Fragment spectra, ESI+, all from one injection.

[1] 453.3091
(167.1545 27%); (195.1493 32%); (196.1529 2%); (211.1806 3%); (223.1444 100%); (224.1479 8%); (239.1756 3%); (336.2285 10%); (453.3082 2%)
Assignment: Ion C23H41N4O5+, likely [M+H]+ of C23H40N4O5; structure open. It comes off at 197 s.
Peaks:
- 167.1545: C10H19N2+
- 195.1493: C11H19N2O+
- 223.1444: C12H19N2O2+
- 336.2285: C18H30N3O3+
- 453.3082: precursor

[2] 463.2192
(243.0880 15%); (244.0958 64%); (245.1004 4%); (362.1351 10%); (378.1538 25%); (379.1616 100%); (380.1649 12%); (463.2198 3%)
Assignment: Formula candidates: C22H31N4O7+ (score 0.25, explains 92%). It comes off at 207 s.

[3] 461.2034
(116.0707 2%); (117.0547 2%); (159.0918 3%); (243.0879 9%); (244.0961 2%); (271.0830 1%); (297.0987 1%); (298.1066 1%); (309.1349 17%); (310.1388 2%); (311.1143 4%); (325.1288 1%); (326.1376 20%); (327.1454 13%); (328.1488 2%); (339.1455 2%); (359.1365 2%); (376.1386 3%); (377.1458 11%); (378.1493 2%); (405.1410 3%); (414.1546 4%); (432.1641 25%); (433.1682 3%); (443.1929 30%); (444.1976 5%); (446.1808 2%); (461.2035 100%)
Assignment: Ion C22H29N4O7+, likely [M+H]+ of C22H28N4O7; structure open. It comes off at 233 s.
Peaks:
- 116.0707: C5H10NO2+
- 117.0547: C5H9O3+
- 159.0918: C10H11N2+
- 243.0879: C12H11N4O2+
- 244.0961: C14H14NO3+
- 271.0830: C13H11N4O3+
- 297.0987: C15H13N4O3+
- 309.1349: C17H17N4O2+
- 311.1143: C16H15N4O3+
- 376.1386: C19H22NO7+
- 377.1458: C17H21N4O6+
- 405.1410: C18H21N4O7+
- 432.1641: C20H24N4O7+•
- 443.1929: C22H27N4O6+
- 461.2035: precursor

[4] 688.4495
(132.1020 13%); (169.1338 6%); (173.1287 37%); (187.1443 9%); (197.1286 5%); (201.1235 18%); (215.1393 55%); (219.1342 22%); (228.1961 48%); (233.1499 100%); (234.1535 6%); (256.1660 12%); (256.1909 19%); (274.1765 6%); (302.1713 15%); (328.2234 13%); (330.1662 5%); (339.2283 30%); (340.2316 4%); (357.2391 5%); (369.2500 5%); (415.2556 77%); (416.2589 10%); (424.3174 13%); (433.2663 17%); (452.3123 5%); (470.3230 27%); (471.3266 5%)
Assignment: Ion C33H62N5O10+, likely [M+H]+ of C33H61N5O10; structure open. It comes off at 309 s.
Peaks:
- 132.1020: C6H14NO2+
- 169.1338: C9H17N2O+
- 173.1287: C8H17N2O2+
- 187.1443: C9H19N2O2+
- 197.1286: C10H17N2O2+
- 201.1235: C9H17N2O3+
- 215.1393: C10H19N2O3+
- 219.1342: C9H19N2O4+
- 228.1961: C13H26NO2+
- 233.1499: C10H21N2O4+
- 256.1660: C12H22N3O3+
- 256.1909: C14H26NO3+
- 274.1765: C12H24N3O4+
- 302.1713: C13H24N3O5+
- 328.2234: C16H30N3O4+
- 330.1662: C14H24N3O6+
- 339.2283: C18H31N2O4+
- 357.2391: C18H33N2O5+
- 424.3174: C23H42N3O4+
- 433.2663: C19H37N4O7+
- 452.3123: C24H42N3O5+
- 470.3230: C24H44N3O6+

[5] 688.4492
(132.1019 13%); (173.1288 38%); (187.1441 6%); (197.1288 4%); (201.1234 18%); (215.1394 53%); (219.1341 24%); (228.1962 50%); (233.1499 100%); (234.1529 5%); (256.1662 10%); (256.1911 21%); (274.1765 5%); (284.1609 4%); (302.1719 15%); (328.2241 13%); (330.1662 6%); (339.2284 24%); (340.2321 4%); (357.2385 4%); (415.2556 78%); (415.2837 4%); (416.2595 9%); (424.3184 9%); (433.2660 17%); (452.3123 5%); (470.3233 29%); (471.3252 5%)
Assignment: Ion C33H62N5O10+, likely [M+H]+ of C33H61N5O10; structure open. It comes off at 319 s.
Peaks:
- 132.1019: C6H14NO2+
- 173.1288: C8H17N2O2+
- 187.1441: C9H19N2O2+
- 197.1288: C10H17N2O2+
- 201.1234: C9H17N2O3+
- 215.1394: C10H19N2O3+
- 219.1341: C9H19N2O4+
- 228.1962: C13H26NO2+
- 233.1499: C10H21N2O4+
- 256.1662: C12H22N3O3+
- 256.1911: C14H26NO3+
- 274.1765: C12H24N3O4+
- 302.1719: C13H24N3O5+
- 328.2241: C16H30N3O4+
- 330.1662: C14H24N3O6+
- 339.2284: C18H31N2O4+
- 357.2385: C18H33N2O5+
- 424.3184: C23H42N3O4+
- 433.2660: C19H37N4O7+
- 452.3123: C24H42N3O5+
- 470.3233: C24H44N3O6+

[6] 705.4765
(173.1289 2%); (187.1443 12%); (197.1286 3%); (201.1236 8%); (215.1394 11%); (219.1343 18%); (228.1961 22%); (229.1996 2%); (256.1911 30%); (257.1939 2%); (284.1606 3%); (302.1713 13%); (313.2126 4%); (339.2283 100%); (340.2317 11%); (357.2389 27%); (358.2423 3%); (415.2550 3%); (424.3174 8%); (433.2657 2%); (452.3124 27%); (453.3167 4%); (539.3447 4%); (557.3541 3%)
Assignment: Not annotated. It comes off at 353 s.

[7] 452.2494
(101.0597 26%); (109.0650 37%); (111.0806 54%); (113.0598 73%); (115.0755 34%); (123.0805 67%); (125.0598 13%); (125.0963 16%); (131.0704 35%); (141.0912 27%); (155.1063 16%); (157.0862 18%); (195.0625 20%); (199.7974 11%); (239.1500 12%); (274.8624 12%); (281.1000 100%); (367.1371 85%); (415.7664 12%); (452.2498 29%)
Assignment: Ion formula probably C20H38NO10+. This ion alone may not settle the call. It comes off at 386 s.
Peaks:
- 101.0597: C5H9O2+
- 109.0650: C7H9O+
- 111.0806: C7H11O+
- 113.0598: C6H9O2+
- 115.0755: C6H11O2+
- 123.0805: C8H11O+
- 125.0598: C7H9O2+
- 125.0963: C8H13O+
- 131.0704: C6H11O3+
- 141.0912: C8H13O2+
- 155.1063: C9H15O2+
- 157.0862: C8H13O3+
- 239.1500: C10H23O6+
- 452.2498: precursor

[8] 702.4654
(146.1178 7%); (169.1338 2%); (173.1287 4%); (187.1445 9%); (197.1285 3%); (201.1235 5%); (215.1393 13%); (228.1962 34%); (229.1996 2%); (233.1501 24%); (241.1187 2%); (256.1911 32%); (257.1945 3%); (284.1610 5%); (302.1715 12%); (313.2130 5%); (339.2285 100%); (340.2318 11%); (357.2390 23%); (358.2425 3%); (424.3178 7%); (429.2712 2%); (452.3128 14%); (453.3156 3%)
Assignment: Low-mass fragments fit 146.1178 C7H16NO2+. It comes off at 391 s.

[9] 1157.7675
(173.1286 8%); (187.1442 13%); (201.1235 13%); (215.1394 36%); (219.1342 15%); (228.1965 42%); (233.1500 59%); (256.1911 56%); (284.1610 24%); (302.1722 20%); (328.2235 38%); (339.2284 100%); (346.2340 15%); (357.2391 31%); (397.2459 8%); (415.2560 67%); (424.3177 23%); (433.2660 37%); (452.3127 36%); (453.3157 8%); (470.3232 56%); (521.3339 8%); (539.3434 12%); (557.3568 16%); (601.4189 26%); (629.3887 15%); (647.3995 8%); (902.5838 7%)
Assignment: Low-mass fragments fit 173.1286 C8H17N2O2+. It comes off at 449 s.

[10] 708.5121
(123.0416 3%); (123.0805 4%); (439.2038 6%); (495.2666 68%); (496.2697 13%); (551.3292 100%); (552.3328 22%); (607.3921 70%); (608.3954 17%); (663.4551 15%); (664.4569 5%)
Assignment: Formula candidates: C44H71NO4P+ (score 0.13, explains 70%). Precursor loses C2H7N to 663.4551. It comes off at 504 s.

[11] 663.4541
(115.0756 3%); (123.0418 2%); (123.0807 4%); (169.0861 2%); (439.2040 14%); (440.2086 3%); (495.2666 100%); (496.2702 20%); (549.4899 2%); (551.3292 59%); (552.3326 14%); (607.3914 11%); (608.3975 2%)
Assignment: Likely Tris(2,4-di-tert-butylphenyl)phosphate, CC(C)(C)c1ccc(OP(=O)(Oc2ccc(C(C)(C)C)cc2C(C)(C)C)Oc2ccc(C(C)(C)C)cc2C(C)(C)C)c(C(C)(C)C)c1 (C42H63O4P, [M+H]+). Class: Organic phosphoric acids and derivatives. It comes off at 507 s.
Peaks:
- 123.0807: C8H11O+
- 439.2040: C26H32O4P+
- 495.2666: C30H40O4P+
- 551.3292: C34H48O4P+
- 607.3914: C38H56O4P+
Ranked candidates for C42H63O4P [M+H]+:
- Tris(2,4-di-tert-butylphenyl)phosphate, CC(C)(C)c1ccc(OP(=O)(Oc2ccc(C(C)(C)C)cc2C(C)(C)C)Oc2ccc(C(C)(C)C)cc2C(C)(C)C)c(C(C)(C)C)c1 (0.83)
- none of these (0.17)

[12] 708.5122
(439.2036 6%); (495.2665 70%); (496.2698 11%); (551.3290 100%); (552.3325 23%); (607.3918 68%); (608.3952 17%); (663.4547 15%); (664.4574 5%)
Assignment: Formula candidates: C44H71NO4P+ (score 0.14, explains 70%). Precursor loses C2H7N to 663.4547. It comes off at 514 s.

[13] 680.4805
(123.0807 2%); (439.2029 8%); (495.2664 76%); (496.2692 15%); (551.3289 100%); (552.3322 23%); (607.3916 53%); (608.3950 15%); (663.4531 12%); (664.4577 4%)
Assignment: Likely Tris(2,4-di-tert-butylphenyl)phosphate, CC(C)(C)c1ccc(OP(=O)(Oc2ccc(C(C)(C)C)cc2C(C)(C)C)Oc2ccc(C(C)(C)C)cc2C(C)(C)C)c(C(C)(C)C)c1 (C42H63O4P, [M+NH4]+). It comes off at 515 s.
Peaks:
- 439.2029: C26H32O4P+
- 495.2664: C30H40O4P+
- 551.3289: C34H48O4P+
- 607.3916: C38H56O4P+
- 663.4531: C42H64O4P+
Ranked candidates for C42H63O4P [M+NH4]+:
- Tris(2,4-di-tert-butylphenyl)phosphate, CC(C)(C)c1ccc(OP(=O)(Oc2ccc(C(C)(C)C)cc2C(C)(C)C)Oc2ccc(C(C)(C)C)cc2C(C)(C)C)c(C(C)(C)C)c1 (0.80)
- none of these (0.20)

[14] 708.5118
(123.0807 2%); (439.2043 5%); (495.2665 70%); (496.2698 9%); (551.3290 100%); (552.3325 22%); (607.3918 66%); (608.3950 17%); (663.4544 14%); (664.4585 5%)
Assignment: Formula candidates: C44H71NO4P+ (score 0.18, explains 71%). Precursor loses C2H7N to 663.4544. It comes off at 519 s.

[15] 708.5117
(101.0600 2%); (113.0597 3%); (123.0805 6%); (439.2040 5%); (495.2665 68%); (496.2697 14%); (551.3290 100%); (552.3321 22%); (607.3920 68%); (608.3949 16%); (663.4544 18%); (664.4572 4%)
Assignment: Formula candidates: C44H71NO4P+ (score 0.11, explains 65%). Precursor loses C2H7N to 663.4544. Low-mass fragments fit 123.0805 C8H11O+. It comes off at 525 s.

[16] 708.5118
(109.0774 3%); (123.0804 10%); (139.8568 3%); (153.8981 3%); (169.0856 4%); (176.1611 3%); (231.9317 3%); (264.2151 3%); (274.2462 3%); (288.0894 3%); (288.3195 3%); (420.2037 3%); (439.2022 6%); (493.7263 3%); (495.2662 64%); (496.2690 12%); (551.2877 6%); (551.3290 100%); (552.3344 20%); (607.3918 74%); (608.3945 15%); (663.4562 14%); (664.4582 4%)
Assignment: Precursor loses C2H7N to 663.4562. Low-mass fragments fit 123.0804 C8H11O+. It comes off at 530 s.

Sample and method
Organism: Pseudomonas sp. GM79
Instrument: Q Exactive
Study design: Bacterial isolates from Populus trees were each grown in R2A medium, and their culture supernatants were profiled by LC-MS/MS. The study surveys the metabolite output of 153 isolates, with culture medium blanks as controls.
This injection: medium: R2A; method: C18 reverse phase, positive mode, Q Exactive; strain: Pseudomonas sp. GM79; extract: methanol-water (1:1); material: culture supernatant
Data set: Populus trees 153 microbial isolates
Repository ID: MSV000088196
